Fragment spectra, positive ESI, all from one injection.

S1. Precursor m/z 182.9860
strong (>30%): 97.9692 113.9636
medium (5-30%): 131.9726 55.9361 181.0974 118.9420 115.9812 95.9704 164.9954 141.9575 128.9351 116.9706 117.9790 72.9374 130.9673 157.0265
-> Reads as inorganic or metal-containing ion. Confidence 0.80. RT 87 s.

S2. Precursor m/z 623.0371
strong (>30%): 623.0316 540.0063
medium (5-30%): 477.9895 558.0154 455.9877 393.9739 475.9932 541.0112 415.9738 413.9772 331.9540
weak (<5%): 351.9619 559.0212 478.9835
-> Reads as inorganic or metal-containing ion. This scan alone may not settle the call. Confidence 0.78. RT 288 s.

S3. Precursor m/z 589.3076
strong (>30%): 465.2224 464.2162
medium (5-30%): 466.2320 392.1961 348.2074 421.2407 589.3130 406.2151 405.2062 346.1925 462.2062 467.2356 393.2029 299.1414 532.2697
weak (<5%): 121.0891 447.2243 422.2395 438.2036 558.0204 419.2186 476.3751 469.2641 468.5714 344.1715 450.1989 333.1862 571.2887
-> Likely formula C33H40N4O6 ([M+H]+, ion C33H41N4O6+). Likely class: Tetrapyrroles and derivatives. Confidence 0.85. RT 289 s.
Assigned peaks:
  348.2074 C22H26N3O+
  392.1961 C23H26N3O3+
  393.2029 C20H29N2O6+
  405.2062 C26H29O4+
  406.2151 C29H28NO+
  421.2407 C28H29N4+
  462.2062 C31H28NO3+
  464.2162 C26H30N3O5+
  465.2224 C26H31N3O5+•
  466.2320 C26H32N3O5+
  532.2697 C32H38NO6+ (loss of CH3N3)
Candidates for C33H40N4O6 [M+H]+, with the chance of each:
  CC=C1C(=CC2=NC(=Cc3[nH]c(CC4NC(=O)C(CC)=C4C)c(C)c3CCC(=O)O)C(CCC(=O)O)=C2C)NC(=O)C1C (in silico), p=13%
  not listed, p=87%

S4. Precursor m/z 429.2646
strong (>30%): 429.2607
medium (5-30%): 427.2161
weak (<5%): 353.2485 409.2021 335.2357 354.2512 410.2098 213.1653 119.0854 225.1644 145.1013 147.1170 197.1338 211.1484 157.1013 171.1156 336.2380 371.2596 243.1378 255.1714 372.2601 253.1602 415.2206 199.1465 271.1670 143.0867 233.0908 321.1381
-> Composition C24H38NaO5+; not identified further. Confidence 1.00. RT 310 s.
Assigned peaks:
  119.0854 C9H11+
  145.1013 C11H13+
  147.1170 C11H15+
  157.1013 C12H13+
  171.1156 C13H15+
  211.1484 C16H19+
  225.1644 C17H21+
  243.1378 C16H19O2+
  255.1714 C16H24NaO+
  271.1670 C16H24NaO2+
  353.2485 C24H33O2+ (loss of H5NaO3)
  371.2596 C24H35O3+ (loss of H3NaO2)
  429.2607 C24H38NaO5+ (precursor)

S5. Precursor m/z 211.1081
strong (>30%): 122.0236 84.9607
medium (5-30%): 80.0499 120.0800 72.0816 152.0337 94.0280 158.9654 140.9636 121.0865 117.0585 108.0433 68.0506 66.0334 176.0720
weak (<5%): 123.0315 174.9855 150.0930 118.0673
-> Likely formula C10H14N2O3 ([M+H]+, ion C10H15N2O3+). Confidence 0.74. RT 166 s.
Assigned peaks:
  66.0334 C4H4N+
  72.0816 C4H10N+
  80.0499 C5H6N+
  94.0280 C5H4NO+
  108.0433 C6H6NO+
  120.0800 C8H10N+ (loss of C2H5NO3)
  122.0236 C6H4NO2+ (loss of C4H11NO)
  152.0337 C7H6NO3+ (loss of C3H9N)

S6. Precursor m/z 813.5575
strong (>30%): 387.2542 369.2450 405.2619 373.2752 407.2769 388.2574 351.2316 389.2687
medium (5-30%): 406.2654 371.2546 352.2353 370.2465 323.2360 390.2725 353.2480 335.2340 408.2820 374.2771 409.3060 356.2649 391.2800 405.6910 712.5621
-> Composition C48H77O10+; not identified further. This scan alone may not settle the call. Confidence 0.98. RT 296 s.
Assigned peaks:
  323.2360 C23H31O+
  351.2316 C24H31O2+
  353.2480 C24H33O2+
  373.2752 C24H37O3+
  387.2542 C24H35O4+
  389.2687 C24H37O4+
  405.2619 C24H37O5+
  406.2654 C31H34+•
  407.2769 C24H39O5+

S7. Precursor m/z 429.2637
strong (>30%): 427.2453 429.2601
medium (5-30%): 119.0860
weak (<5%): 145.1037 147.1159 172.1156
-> Composition C24H38NaO5+; not identified further. RT 296 s.

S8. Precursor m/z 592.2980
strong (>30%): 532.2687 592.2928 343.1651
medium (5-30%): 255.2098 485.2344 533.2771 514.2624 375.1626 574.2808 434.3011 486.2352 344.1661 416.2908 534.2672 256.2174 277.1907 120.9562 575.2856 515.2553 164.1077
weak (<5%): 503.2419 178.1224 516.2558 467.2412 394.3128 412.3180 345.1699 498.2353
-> Likely formula C29H47NO8S ([M+Na]+, ion C29H47NNaO8S+). Confidence 0.82. RT 272 s.
Assigned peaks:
  164.1077 C10H14NO+
  178.1224 C11H16NO+
  255.2098 C19H27+
  375.1626 C21H27O4S+
  434.3011 C27H41NNaO2+
  503.2419 C26H40NaO6S+ (loss of C3H7NO2)
  516.2558 C26H39NNaO8+ (loss of C3H8S)
  532.2687 C27H43NNaO6S+ (loss of C2H4O2)
  574.2808 C29H45NNaO7S+ (loss of H2O)
  592.2928 C29H47NNaO8S+ (precursor)

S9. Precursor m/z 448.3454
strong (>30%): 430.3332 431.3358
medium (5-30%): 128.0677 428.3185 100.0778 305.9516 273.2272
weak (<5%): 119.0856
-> Composition C27H46NO4+; not identified further. Likely class: Steroids and steroid derivatives. This scan alone may not settle the call. Confidence 0.98. RT 263 s.
Assigned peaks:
  119.0856 C9H11+
  430.3332 C27H44NO3+ (loss of H2O)

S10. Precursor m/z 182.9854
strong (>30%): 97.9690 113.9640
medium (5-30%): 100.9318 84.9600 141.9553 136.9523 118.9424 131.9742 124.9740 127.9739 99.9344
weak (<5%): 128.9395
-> Reads as inorganic or metal-containing ion. Confidence 0.80. RT 128 s.

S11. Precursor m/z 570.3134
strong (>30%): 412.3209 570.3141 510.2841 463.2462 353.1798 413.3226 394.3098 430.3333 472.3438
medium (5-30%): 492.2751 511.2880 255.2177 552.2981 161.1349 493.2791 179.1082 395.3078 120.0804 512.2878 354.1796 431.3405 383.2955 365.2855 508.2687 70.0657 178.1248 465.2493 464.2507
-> Losses from the precursor: H2O to 552.2981. By mass alone: 120.0804 C8H10N+, 70.0657 C4H8N+. RT 272 s.

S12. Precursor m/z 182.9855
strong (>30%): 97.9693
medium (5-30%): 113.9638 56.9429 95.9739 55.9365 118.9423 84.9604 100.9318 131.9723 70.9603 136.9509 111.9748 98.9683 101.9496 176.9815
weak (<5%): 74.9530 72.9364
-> Reads as inorganic or metal-containing ion. Confidence 0.80. RT 124 s.

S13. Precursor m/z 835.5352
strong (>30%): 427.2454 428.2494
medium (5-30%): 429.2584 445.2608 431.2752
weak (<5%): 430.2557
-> Composition C48H76NaO10+; not identified further. Likely class: Steroids and steroid derivatives. Confidence 0.95. RT 296 s.
Assigned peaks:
  445.2608 C26H37O6+
Candidates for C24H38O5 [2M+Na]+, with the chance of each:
  3-Dehydrocholic acid, CC(CCC(=O)O)C1CCC2C3C(O)CC4CC(=O)CCC4(C)C3CC(O)C12C, p=22%
  not listed, p=78%

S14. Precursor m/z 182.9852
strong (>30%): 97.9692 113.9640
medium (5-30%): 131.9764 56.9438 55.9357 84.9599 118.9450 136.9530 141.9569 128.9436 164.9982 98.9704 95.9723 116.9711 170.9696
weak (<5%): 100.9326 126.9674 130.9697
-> Reads as inorganic or metal-containing ion. Confidence 0.80. RT 84 s.

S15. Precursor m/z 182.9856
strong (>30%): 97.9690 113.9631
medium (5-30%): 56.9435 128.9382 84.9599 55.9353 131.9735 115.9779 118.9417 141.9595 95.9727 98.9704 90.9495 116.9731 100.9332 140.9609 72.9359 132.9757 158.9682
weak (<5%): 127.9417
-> Reads as inorganic or metal-containing ion. Confidence 0.80. RT 92 s.

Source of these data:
Source: Homo sapiens
Instrument: maXis
Material: feces
Clinical group: Crohn's disease
Project: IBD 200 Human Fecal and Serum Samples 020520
Keywords: human, fecal, IBD
MassIVE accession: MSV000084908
